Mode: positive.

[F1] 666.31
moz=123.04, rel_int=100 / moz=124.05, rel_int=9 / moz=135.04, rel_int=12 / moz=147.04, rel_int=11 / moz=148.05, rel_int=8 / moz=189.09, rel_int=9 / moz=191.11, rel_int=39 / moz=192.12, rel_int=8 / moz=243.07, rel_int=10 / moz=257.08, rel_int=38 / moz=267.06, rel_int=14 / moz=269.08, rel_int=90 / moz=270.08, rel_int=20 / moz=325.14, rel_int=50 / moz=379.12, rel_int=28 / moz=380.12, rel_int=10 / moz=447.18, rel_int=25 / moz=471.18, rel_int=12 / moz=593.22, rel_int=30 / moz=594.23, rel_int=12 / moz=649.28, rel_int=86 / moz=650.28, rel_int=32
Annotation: Ion formula probably C40H44NO8+. Confidence 0.54. RT 3.7 min.

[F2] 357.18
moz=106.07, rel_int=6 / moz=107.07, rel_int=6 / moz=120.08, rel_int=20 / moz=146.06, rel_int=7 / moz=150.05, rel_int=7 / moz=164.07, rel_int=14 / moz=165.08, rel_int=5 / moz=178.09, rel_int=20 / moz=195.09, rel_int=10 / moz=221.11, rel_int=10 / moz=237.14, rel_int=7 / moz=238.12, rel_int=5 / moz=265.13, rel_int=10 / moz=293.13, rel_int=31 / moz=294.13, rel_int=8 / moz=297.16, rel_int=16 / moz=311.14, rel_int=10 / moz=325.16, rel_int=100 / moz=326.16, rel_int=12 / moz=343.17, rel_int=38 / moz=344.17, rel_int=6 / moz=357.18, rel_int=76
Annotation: Ion C20H25N2O4+, likely [M+H]+ of C20H24N2O4; structure open. Confidence 0.74. RT 2.8 min.
Structure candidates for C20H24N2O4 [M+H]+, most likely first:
- COC(=O)c1cncc(CCC(C)c2cncc(C(=O)OC)c2C)c1C (39%)
- Scholaricine, COC(=O)C1=C2Nc3c(O)cccc3C23CCN2CC(C(C)O)C1CC23 (5%)
- COC(=O)c1cncc(CCCC(C)c2cncc(C(=O)OC)c2C)c1 (in silico) (3%)
- not listed (53%)

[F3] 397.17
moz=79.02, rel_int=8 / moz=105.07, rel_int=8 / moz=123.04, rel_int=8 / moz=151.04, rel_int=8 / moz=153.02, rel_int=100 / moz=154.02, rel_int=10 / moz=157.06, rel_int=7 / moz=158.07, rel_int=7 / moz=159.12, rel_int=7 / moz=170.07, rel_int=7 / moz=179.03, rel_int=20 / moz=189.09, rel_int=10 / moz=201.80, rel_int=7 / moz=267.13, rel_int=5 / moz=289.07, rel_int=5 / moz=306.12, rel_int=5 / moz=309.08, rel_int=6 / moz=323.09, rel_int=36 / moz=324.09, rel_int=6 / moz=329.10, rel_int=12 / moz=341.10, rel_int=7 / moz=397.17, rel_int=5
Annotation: Ion formula probably C23H25O6+. Confidence 0.77. RT 3.4 min.

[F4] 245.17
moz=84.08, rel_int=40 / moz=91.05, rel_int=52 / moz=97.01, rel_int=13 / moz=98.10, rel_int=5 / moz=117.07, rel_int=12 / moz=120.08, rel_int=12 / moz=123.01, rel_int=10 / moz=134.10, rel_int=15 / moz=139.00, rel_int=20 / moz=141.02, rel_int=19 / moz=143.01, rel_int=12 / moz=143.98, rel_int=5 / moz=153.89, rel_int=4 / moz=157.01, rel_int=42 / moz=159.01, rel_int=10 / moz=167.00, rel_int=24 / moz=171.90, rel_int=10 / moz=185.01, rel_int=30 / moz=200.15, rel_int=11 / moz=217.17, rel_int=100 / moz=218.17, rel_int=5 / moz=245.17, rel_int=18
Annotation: Tentatively Verruculotoxin, OC1=NC(Cc2ccccc2)CN2CCCCC12 or a related isomer (C15H20N2O, [M+H]+). Confidence 0.64. RT 2.3 min.
Structure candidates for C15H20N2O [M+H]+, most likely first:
- Verruculotoxin, OC1=NC(Cc2ccccc2)CN2CCCCC12 (45%)
- not listed (55%)

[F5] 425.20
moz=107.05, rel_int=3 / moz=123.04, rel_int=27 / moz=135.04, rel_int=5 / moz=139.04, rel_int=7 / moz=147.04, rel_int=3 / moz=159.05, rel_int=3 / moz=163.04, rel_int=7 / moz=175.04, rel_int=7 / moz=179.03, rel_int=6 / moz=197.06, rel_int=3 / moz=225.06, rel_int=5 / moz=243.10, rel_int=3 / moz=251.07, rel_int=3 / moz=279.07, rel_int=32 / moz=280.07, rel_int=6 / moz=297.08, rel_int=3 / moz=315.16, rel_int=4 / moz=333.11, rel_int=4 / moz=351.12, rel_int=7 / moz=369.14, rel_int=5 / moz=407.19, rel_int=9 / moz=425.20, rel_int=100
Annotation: Ion C25H29O6+, likely [M+H]+ of C25H28O6; structure open. Likely class: Isoflavonoids. Confidence 0.74. RT 3.4 min.
Structure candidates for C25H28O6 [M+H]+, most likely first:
- C=C(C)C(O)Cc1c(O)c(CC=C(C)C)cc2c1OCC(c1ccc(O)cc1O)C2=O (9%)
- C=C(C)C(O)Cc1cc2c(c(CC=C(C)C)c1O)OCC(c1ccc(O)cc1O)C2=O (4%)
- not listed (87%)

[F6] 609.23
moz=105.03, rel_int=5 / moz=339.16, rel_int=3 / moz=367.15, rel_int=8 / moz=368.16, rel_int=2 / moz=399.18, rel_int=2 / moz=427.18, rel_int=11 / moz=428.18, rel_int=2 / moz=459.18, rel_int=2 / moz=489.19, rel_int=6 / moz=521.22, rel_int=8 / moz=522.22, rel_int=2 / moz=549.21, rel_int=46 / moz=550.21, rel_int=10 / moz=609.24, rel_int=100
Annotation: [M+Na]+ of C31H38O11; best candidate, uncertain: Baccatin III, CC(=O)OC1C(=O)C2(C)C(O)CC3OCC3(OC(C)=O)C2C(OC(=O)c2ccccc2)C2(O)CC(O)C(C)=C1C2(C)C. Likely class: Prenol lipids. Confidence 0.59. RT 3.0 min.
Structure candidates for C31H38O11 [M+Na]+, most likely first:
- Baccatin III, CC(=O)OC1C(=O)C2(C)C(O)CC3OCC3(OC(C)=O)C2C(OC(=O)c2ccccc2)C2(O)CC(O)C(C)=C1C2(C)C (59%)
- CC(=O)OC1CC2(O)C(OC(=O)c3ccccc3)C3C4(OC(C)=O)COC4CC(O)C3(C)C(=O)C(O)C(=C1C)C2(C)C (12%)
- CC(=O)OC12COC1CC(O)C1(C)C(=O)C(O)C3=C(C)C(O)CC(OC(C)=O)(C(OC(=O)c4ccccc4)C21)C3(C)C (7%)
- not listed (22%)

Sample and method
Mass spectrometer: Maxis II HD Bruker q-TOF
Run type: standard
Project: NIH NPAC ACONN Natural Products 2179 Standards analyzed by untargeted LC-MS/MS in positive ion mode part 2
